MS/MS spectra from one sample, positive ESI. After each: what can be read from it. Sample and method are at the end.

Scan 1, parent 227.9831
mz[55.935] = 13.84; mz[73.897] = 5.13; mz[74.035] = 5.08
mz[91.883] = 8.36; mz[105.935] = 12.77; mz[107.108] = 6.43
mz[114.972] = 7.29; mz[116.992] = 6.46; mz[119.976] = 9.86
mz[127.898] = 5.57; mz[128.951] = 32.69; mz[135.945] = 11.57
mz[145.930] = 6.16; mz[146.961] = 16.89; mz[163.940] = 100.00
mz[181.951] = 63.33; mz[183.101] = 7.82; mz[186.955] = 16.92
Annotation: Likely inorganic or metal-containing ion. Confidence 0.80. tR 26.2 min.

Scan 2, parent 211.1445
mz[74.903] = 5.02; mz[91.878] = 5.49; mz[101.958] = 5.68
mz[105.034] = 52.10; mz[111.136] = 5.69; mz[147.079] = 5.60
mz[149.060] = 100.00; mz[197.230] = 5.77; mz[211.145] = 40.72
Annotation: Ion C11H19N2O2+, likely [M+H]+ of C11H18N2O2; structure open. Some main peaks are unassigned, so the spectrum may be mixed. tR 26.2 min.

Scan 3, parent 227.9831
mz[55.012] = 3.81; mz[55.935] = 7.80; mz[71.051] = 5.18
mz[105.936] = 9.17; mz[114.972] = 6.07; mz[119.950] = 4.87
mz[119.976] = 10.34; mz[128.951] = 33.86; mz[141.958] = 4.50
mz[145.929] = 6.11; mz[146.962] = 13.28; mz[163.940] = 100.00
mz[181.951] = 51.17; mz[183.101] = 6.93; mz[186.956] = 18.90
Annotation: Likely inorganic or metal-containing ion. Confidence 0.80. tR 26.2 min.

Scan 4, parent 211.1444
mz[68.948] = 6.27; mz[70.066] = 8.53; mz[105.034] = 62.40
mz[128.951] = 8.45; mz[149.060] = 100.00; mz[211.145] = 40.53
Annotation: Ion C11H19N2O2+, likely [M+H]+ of C11H18N2O2; structure open. tR 26.2 min.

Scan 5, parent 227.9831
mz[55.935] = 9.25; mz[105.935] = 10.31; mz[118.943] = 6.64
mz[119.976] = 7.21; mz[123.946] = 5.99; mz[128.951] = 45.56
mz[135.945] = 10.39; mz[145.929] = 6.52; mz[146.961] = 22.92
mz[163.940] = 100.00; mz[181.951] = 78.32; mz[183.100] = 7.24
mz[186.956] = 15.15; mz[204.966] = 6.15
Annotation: Likely inorganic or metal-containing ion. Confidence 0.80. tR 26.2 min.

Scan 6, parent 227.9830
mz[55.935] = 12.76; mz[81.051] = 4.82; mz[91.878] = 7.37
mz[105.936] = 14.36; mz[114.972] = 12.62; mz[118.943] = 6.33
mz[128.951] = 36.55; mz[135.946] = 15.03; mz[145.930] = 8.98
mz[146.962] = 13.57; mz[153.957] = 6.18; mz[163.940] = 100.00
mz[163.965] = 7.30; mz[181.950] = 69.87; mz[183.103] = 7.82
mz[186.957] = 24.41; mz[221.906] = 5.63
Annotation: Likely inorganic or metal-containing ion. Confidence 0.80. tR 26.2 min.

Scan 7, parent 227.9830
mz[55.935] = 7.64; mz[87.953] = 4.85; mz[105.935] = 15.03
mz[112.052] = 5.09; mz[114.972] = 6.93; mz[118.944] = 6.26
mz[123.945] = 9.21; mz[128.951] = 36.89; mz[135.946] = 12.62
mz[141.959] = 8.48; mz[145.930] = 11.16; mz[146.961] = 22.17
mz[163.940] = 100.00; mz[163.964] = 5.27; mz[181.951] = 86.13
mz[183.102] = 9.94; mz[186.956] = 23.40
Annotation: Likely inorganic or metal-containing ion. Confidence 0.80. tR 26.3 min.

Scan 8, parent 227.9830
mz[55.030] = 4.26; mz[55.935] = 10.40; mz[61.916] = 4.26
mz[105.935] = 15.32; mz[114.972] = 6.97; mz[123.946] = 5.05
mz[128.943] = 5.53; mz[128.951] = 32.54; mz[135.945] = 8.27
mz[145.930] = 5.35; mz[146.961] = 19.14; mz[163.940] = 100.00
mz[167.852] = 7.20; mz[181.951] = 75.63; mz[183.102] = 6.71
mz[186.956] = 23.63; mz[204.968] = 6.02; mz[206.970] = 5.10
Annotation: Likely inorganic or metal-containing ion. Confidence 0.80. tR 26.3 min.

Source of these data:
Organism: Streptomyces coelicolor
MS platform: Diones UltiMate 3000
Preparation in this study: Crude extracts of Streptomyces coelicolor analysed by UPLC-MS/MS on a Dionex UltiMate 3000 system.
Dataset: Streptomyces data August 2019
Accession: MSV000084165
